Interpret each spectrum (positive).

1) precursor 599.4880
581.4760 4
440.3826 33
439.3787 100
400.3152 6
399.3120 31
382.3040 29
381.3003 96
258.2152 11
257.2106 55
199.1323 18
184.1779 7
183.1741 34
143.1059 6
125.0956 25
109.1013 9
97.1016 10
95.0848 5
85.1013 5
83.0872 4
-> Ion formula probably C35H67O7+. Elutes at 10.9 min.
Peak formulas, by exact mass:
  85.1013: C6H13+
  95.0848: C7H11+
  97.1016: C7H13+
  109.1013: C8H13+
  125.0956: C8H13O+
  143.1059: C8H15O2+
  183.1741: C12H23O+
  199.1323: C11H19O3+
  257.2106: C15H29O3+
  381.3003: C23H41O4+
  439.3787: C27H51O4+ (loss of C8H16O3)
  581.4760: C35H65O6+ (loss of H2O)

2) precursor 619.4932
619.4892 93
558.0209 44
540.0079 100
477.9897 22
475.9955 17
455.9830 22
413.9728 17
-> The ion is C36H68NaO6+. This scan alone may not settle the call. Much of the strong signal is not assigned to this ion. Elutes at 12.7 min.

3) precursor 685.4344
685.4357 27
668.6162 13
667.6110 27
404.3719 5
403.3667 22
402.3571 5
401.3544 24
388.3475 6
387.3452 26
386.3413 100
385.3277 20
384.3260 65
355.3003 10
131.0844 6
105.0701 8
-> Small ions: 131.0844 C10H11+, 105.0701 C8H9+. Elutes at 11.0 min.

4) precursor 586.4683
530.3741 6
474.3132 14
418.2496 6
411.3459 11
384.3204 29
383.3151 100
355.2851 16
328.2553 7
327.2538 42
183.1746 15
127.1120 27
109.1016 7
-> Tentative formulas, best first: C33H64NO7+ (score 0.67, explains 70%). Under C33H64NO7+: fragment formulas: 411.3459 C25H47O4+, 383.3151 C23H43O4+, 355.2851 C21H39O4+, 327.2538 C19H35O4+, 183.1746 C12H23O+, 127.1120 C8H15O+, 109.1016 C8H13+. Elutes at 11.2 min.

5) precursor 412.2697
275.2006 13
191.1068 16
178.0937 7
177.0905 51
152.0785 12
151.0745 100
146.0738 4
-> [M+NH4]+ of C22H34O6; probably CCCCCC(CC(CCc1ccc(OC)c(OC)c1)OC(C)=O)OC(C)=O or a near isomer. Elutes at 7.5 min.
Ranked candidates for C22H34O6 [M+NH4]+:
  CCCCCC(CC(CCc1ccc(OC)c(OC)c1)OC(C)=O)OC(C)=O 76%
  none of these 24%
Peak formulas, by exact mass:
  151.0745: C9H11O2+
  177.0905: C11H13O2+
  191.1068: C12H15O2+
  275.2006: C18H27O2+ (loss of C4H11NO4)

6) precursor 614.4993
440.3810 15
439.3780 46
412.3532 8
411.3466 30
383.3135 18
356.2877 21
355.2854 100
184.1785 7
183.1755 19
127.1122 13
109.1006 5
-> Small ions: 127.1122 C8H15O+, 109.1006 C8H13+. Elutes at 11.7 min.

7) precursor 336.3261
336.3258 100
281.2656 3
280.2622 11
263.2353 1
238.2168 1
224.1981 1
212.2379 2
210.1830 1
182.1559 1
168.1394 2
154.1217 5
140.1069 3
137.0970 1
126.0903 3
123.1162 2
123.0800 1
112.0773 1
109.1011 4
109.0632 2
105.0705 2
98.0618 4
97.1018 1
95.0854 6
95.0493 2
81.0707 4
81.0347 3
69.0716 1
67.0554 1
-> Probably FA 18:2 amide of isobutylamine, C22H41NO, as [M+H]+. Elutes at 9.5 min.
Peak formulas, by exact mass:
  95.0493: C6H7O+
  95.0854: C7H11+
  97.1018: C7H13+
  105.0705: C8H9+
  109.1011: C8H13+
  123.0800: C8H11O+
  123.1162: C9H15+
  126.0903: C7H12NO+
  140.1069: C8H14NO+ (loss of C14H28)
  154.1217: C9H16NO+ (loss of C13H26)
  212.2379: C14H30N+ (loss of C8H12O)
  238.2168: C15H28NO+ (loss of C7H14)
  263.2353: C18H31O+ (loss of C4H11N)
  280.2622: C18H34NO+ (loss of C4H8)
  336.3258: C22H42NO+ (precursor)

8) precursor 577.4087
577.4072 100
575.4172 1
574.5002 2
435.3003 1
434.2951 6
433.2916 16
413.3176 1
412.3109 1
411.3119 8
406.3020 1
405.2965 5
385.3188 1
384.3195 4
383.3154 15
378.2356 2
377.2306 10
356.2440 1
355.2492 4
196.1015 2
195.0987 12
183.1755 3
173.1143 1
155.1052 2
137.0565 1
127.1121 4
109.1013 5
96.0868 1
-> Small ions: 127.1121 C8H15O+, 109.1013 C8H13+. Elutes at 10.3 min.

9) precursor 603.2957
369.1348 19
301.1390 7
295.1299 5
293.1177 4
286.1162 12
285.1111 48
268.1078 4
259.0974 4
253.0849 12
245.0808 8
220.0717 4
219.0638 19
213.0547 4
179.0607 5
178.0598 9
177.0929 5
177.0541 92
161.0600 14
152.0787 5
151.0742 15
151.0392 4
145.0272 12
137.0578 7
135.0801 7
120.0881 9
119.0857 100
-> Tentatively Bisabolocurcumin Ether, COc1cc(C=CC(=O)C=C(O)C=Cc2ccc(OC3C=C(C)C(O)CC3C(C)CC(=O)C=C(C)C)c(OC)c2)ccc1O or a related isomer (C36H42O8, [M+H]+). Elutes at 7.5 min.
Ranked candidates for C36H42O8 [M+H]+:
  Bisabolocurcumin Ether, COc1cc(C=CC(=O)C=C(O)C=Cc2ccc(OC3C=C(C)C(O)CC3C(C)CC(=O)C=C(C)C)c(OC)c2)ccc1O 26%
  Terpecurcumin d, COc1cc(C=CC(=O)C=C(O)C=Cc2ccc(OC3CC(C(C)CC(=O)C=C(C)C)C=CC3(C)O)c(OC)c2)ccc1O 12%
  Terpecurcumin f, COc1cc(C=CC(=O)C=C(O)C=Cc2ccc(OC3(C)C=CC(C(C)CC(=O)C=C(C)C)CC3O)c(OC)c2)ccc1O 6%
  none of these 56%
Peak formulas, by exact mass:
  119.0857: C9H11+
  135.0801: C9H11O+
  145.0272: C9H5O2+
  151.0392: C8H7O3+
  151.0742: C9H11O2+
  161.0600: C10H9O2+
  177.0541: C10H9O3+
  213.0547: C13H9O3+
  219.0638: C12H11O4+
  245.0808: C14H13O4+
  253.0849: C16H13O3+
  285.1111: C17H17O4+
  293.1177: C19H17O3+

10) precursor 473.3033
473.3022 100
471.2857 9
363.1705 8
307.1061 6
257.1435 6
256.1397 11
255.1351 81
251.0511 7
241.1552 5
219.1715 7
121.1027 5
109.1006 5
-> Ion formula probably C30H42NaO3+. Elutes at 8.3 min.
Peak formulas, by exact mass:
  109.1006: C8H13+
  219.1715: C13H24NaO+
  241.1552: C15H22NaO+
  255.1351: C15H20NaO2+
  473.3022: C30H42NaO3+ (precursor)

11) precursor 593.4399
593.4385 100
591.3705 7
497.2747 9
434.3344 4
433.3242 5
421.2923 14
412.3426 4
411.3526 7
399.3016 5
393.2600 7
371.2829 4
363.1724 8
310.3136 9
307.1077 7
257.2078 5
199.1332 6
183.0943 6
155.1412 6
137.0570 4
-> The ion is C33H62NaO7+. This scan alone may not settle the call. Elutes at 10.4 min.

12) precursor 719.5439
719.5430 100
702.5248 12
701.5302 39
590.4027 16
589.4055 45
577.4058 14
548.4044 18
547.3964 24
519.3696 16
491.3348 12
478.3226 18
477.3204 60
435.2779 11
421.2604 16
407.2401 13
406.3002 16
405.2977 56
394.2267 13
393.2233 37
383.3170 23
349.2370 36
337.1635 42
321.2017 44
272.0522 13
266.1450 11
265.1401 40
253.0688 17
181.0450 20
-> Neutral losses: H2O to 701.5302. Elutes at 11.6 min.

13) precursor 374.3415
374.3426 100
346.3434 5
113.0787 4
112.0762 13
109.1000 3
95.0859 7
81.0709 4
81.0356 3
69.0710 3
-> Ion formula probably C25H44NO+. Elutes at 10.0 min.
Peak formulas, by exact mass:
  95.0859: C7H11+
  109.1000: C8H13+
  112.0762: C6H10NO+
  374.3426: C25H44NO+ (precursor)

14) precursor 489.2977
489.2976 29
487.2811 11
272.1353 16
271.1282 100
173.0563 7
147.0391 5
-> Ion C30H42NaO4+, likely [M+Na]+ of C30H42O4; structure open. Elutes at 7.6 min.
Peak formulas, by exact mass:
  173.0563: C9H10NaO2+
  271.1282: C15H20NaO3+
  489.2976: C30H42NaO4+ (precursor)

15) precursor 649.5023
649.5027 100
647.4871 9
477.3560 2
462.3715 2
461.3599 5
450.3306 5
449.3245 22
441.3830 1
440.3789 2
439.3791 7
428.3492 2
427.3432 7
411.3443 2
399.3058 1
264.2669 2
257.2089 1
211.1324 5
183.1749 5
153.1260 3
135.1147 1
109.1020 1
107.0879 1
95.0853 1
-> Ion formula probably C37H70NaO7+. Elutes at 11.2 min.
Peak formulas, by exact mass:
  95.0853: C7H11+
  153.1260: C10H17O+
  183.1749: C12H23O+
  211.1324: C12H19O3+
  257.2089: C15H29O3+
  399.3058: C21H44NaO5+
  439.3791: C27H51O4+
  449.3245: C25H46NaO5+
  461.3599: C27H50NaO4+ (loss of C10H20O3)
  477.3560: C27H50NaO5+ (loss of C10H20O2)
  649.5027: C37H70NaO7+ (precursor)

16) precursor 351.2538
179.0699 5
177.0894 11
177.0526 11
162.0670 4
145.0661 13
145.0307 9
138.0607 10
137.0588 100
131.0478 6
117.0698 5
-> Small ions: 117.0698 C9H9+. Tentative formulas, best first: C21H35O4+ (score 0.41, explains 42%). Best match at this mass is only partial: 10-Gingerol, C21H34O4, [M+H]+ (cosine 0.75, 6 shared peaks). Elutes at 7.3 min.

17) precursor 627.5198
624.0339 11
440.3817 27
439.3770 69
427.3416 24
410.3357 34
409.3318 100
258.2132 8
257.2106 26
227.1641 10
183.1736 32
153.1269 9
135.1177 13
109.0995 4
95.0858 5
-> Ion formula probably C37H71O7+. Elutes at 11.2 min.
Peak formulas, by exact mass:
  95.0858: C7H11+
  153.1269: C10H17O+
  183.1736: C12H23O+
  227.1641: C13H23O3+
  257.2106: C15H29O3+
  409.3318: C25H45O4+
  427.3416: C25H47O5+
  439.3770: C27H51O4+ (loss of C10H20O3)

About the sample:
Source given for the study: food metagenome
MS platform: maXis
Sample metadata: extract: ethanol extraction; method: C18 RP-UHPLC, positive mode, Bruker maXis Impact; beverage category: plant
Title: GFOP beverage
